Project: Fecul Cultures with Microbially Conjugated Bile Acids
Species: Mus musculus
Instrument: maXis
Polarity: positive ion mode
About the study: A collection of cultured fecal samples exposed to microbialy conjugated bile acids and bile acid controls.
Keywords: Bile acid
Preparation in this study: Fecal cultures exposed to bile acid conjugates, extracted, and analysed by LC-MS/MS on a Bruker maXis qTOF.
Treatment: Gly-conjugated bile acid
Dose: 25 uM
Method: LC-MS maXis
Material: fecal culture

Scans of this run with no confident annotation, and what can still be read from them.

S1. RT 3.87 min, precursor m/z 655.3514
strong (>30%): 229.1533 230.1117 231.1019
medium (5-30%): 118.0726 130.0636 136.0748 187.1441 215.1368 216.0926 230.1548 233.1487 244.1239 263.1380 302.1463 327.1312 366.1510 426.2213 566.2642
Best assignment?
No annotation.

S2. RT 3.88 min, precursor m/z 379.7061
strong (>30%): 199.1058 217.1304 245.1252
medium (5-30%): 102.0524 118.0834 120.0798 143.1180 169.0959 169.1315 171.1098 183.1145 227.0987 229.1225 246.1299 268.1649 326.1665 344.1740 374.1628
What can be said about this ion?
Low-mass fragments fit 143.1180 C7H15N2O+, 120.0798 C8H10N+, 102.0524 C4H8NO2+.

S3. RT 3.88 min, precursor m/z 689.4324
strong (>30%): 229.1524 [C11H21N2O3+] 251.1496
medium (5-30%): 110.0699 [C5H8N3+] 183.1471 [C10H19N2O+] 211.1416 [C11H19N2O2+] 223.1529 230.1582 252.1509 439.2847 461.2848 689.4268 [C34H57N8O7+ (precursor)]
weak (<5%): 138.0663 178.1309 [C10H16N3+]
Annotation?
[M+H]+ of C34H56N8O7; a weak lead is CC(C)CC(NC(=O)C1CCCN1C(=O)C(CC(C)C)NC(=O)C1CCCN1C(=O)C(CC(C)C)NC(=O)C(N)Cc1cnc[nH]1)C(=O)O or something close to it.
Chance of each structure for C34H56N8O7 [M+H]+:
  CC(C)CC(NC(=O)C1CCCN1C(=O)C(CC(C)C)NC(=O)C1CCCN1C(=O)C(CC(C)C)NC(=O)C(N)Cc1cnc[nH]1)C(=O)O 31%
  CC(C)CC(N)C(=O)NC(Cc1cnc[nH]1)C(=O)NC(CC(C)C)C(=O)N1CCCC1C(=O)NC(CC(C)C)C(=O)N1CCCC1C(=O)O 4%
  not listed 65%

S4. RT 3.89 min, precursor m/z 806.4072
strong (>30%): 245.1122
medium (5-30%): 115.0892 120.0781 [C8H10N+] 142.1004 186.1167 217.1325 [C13H17N2O+] 219.1430 [C8H19N4O3+] 246.1100 [C14H16NO3+] 247.1411 [C14H19N2O2+] 248.1485 316.1706 321.1922 [C21H25N2O+] 416.2431 489.2272 490.2426 560.2670 562.2946 806.4137
Annotation?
[M+H]+ of C41H55N7O10; a weak lead is CC(NC(=O)C(NC(=O)C(N)Cc1ccccc1)C(C)C)C(=O)N1CCCC1C(=O)NC(Cc1ccccc1)C(=O)N1CCCC1C(=O)NC(CCC(=O)O)C(=O)O or something close to it. Likely class: Carboxylic acids and derivatives. This scan alone may not settle the call.
Chance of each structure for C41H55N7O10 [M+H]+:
  CC(NC(=O)C(NC(=O)C(N)Cc1ccccc1)C(C)C)C(=O)N1CCCC1C(=O)NC(Cc1ccccc1)C(=O)N1CCCC1C(=O)NC(CCC(=O)O)C(=O)O 54%
  not listed 46%

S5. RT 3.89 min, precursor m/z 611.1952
strong (>30%): 303.0821 [C16H15O6+]
medium (5-30%): 115.0937 129.0564 136.0725 153.0136 171.1118 177.0543 [C10H9O3+] 181.1314 195.0238 195.1092 197.1288 [C15H17+] 201.1205 213.1229 217.1391 263.0486 263.1355 285.2025 [C16H29O4+] 304.0910
Best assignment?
[M+H]+ of C28H34O15; probably Hesperidin, COc1ccc(C2CC(=O)c3c(O)cc(OC4OC(COC5OC(C)C(O)C(O)C5O)C(O)C(O)C4O)cc3O2)cc1O or a near isomer. Likely class: Flavonoids.
Chance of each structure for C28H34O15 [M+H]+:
  COc1ccc(C2CC(=O)c3c(O)cc(OC4OC(C)C(O)C(O)C4OC4OC(CO)C(O)C(O)C4O)cc3O2)cc1O 4%
  Hesperidin, COc1ccc(C2CC(=O)c3c(O)cc(OC4OC(COC5OC(C)C(O)C(O)C5O)C(O)C(O)C4O)cc3O2)cc1O 4%
  Neohesperidin, COc1ccc(C2CC(=O)c3c(O)cc(OC4OC(CO)C(O)C(O)C4OC4OC(C)C(O)C(O)C4O)cc3O2)cc1O 3%
  not listed 89%

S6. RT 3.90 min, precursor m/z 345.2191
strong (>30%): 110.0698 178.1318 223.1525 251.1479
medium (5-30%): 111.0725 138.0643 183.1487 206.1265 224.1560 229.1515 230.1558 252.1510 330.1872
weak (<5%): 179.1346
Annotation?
Probably not a sample metabolite as such: magnesium adduct ion, MgC13H34N2O5Na+.

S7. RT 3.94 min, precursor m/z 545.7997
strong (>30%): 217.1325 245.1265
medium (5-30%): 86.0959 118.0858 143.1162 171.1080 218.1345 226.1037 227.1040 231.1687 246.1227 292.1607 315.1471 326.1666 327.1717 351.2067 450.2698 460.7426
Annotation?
Low-mass fragments fit 118.0858 C5H12NO2+, 86.0959 C5H12N+.

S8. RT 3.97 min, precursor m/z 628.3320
strong (>30%): 136.0741 [C8H10NO+] 193.0963 [C10H13N2O2+] 249.1589 [C14H21N2O2+]
medium (5-30%): 120.0823 129.0971 197.1292 [C15H17+] 217.1308 [C13H17N2O+] 221.0915 [C11H13N2O3+] 243.1320 [C11H19N2O4+] 250.1595 263.1348 277.1501 278.1529 [C19H20NO+] 295.1537 302.1481 334.1846 467.2347 469.2368
Which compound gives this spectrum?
[M+H]+ of C32H45N5O8; a weak lead is CC(C)CC(NC(=O)C(Cc1ccc(O)cc1)NC(=O)CNC(=O)C(CC(C)C)NC(=O)C(N)Cc1ccc(O)cc1)C(=O)O or something close to it.
Chance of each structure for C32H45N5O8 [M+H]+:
  CC(C)CC(NC(=O)C(Cc1ccc(O)cc1)NC(=O)CNC(=O)C(CC(C)C)NC(=O)C(N)Cc1ccc(O)cc1)C(=O)O 34%
  CC(C)CC(NC(=O)C(CC(C)C)NC(=O)C(Cc1ccc(O)cc1)NC(=O)CNC(=O)C(N)Cc1ccc(O)cc1)C(=O)O (in silico) 4%
  CCC(C)C(NC(=O)CNC(=O)C(Cc1ccc(O)cc1)NC(=O)C(CC(C)C)NC(=O)C(N)Cc1ccc(O)cc1)C(=O)O (in silico) 3%
  not listed 59%

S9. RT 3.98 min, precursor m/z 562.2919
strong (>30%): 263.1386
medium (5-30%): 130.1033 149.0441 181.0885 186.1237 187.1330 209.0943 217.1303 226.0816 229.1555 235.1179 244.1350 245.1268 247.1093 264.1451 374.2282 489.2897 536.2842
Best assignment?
Formula candidates: C30H45NO7P+ 0.14.

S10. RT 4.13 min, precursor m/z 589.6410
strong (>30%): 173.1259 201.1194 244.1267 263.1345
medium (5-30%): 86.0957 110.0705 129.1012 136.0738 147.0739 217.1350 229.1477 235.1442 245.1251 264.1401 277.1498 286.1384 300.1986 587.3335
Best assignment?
Low-mass fragments fit 147.0739 C5H11N2O3+, 86.0957 C5H12N+. Possible markers: 86.0957 (leucine or isoleucine immonium).

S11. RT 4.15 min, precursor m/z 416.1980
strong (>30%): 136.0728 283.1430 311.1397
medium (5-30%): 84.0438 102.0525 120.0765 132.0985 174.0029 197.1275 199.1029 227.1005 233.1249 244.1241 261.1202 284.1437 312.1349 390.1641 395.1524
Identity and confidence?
Low-mass fragments fit 102.0525 C4H8NO2+, 84.0438 C4H6NO+.

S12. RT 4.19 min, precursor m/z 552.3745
strong (>30%): 183.1484 [C10H19N2O+] 211.1436 [C11H19N2O2+] 229.1527 [C11H21N2O3+]
medium (5-30%): 86.0953 [C5H12N+] 98.0575 120.0827 147.1120 [C6H15N2O2+] 167.1501 184.1494 229.1158 [C10H17N2O4+] 230.1592 [C9H20N5O2+] 255.1741 [C18H23O+] 306.2158 [C17H28N3O2+] 311.1421 324.2292 337.2177
weak (<5%): 212.1485 231.0989 [C14H15O3+]
Identity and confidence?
C28H50N5O6+; most likely C28H49N5O6 as [M+H]+. No structure assigned.
Chance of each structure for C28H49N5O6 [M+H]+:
  CC(C)CC(N)C(=O)N1CCCC1C(=O)NC(CC(C)C)C(=O)N1CCCC1C(=O)NC(CC(C)C)C(=O)O 15%
  CCC(C)C(N)C(=O)N1CCCC1C(=O)NC(C(=O)N1CCCC1C(=O)NC(C(=O)O)C(C)CC)C(C)CC (in silico) 3%
  not listed 82%

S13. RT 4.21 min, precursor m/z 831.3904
strong (>30%): 358.1966
medium (5-30%): 136.0746 [C8H10NO+] 199.1032 [C4H15N4O5+] 227.0991 228.0978 229.1538 [C11H21N2O3+] 243.1298 244.1323 [C15H18NO2+] 261.1216 [C14H17N2O3+] 283.1408 [C17H19N2O2+] 311.1385 312.1386 323.1755 359.1969 360.1946 474.2057 521.2562 522.2607
What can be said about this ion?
[M+H]+ of C43H54N6O11; a weak lead is CC(C)CC(NC(=O)C(CCC(=O)O)NC(=O)C1CCCN1C(=O)C(Cc1ccc(O)cc1)NC(=O)C(Cc1ccccc1)NC(=O)C(N)Cc1ccc(O)cc1)C(=O)O or something close to it. Likely class: Polypeptides.
Chance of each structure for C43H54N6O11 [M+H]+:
  CC(C)CC(NC(=O)C(CCC(=O)O)NC(=O)C1CCCN1C(=O)C(Cc1ccc(O)cc1)NC(=O)C(Cc1ccccc1)NC(=O)C(N)Cc1ccc(O)cc1)C(=O)O 38%
  not listed 62%

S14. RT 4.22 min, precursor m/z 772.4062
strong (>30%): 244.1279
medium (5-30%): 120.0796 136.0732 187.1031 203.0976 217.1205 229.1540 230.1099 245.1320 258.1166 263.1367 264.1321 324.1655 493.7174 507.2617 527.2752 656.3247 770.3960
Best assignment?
Low-mass fragments fit 120.0796 C8H10N+.

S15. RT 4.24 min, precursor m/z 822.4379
strong (>30%): 201.1199 245.1266 [C14H17N2O2+] 300.1892 360.1893
medium (5-30%): 136.0754 [C8H10NO+] 173.1264 [C8H17N2O2+] 217.1293 229.1495 246.1256 [C18H16N+] 261.1213 [C14H17N2O3+] 263.1360 [C14H19N2O3+] 361.1895 408.1835 435.2560 463.2520 523.2510 708.3887 822.4294 [C42H60N7O10+ (precursor)]
What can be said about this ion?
C42H60N7O10+; most likely C42H59N7O10 as [M+H]+. No structure assigned.
Chance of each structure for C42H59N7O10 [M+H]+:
  CC(C)CC(NC(=O)C(N)CO)C(=O)NC(C(=O)NC(Cc1ccc(O)cc1)C(=O)N1CCCC1C(=O)NC(Cc1ccccc1)C(=O)N1CCCC1C(=O)O)C(C)C (in silico) 11%
  CCC(C)C(NC(=O)C(N)CO)C(=O)NC(C(=O)NC(Cc1ccc(O)cc1)C(=O)N1CCCC1C(=O)NC(Cc1ccccc1)C(=O)N1CCCC1C(=O)O)C(C)C (in silico) 4%
  not listed 85%
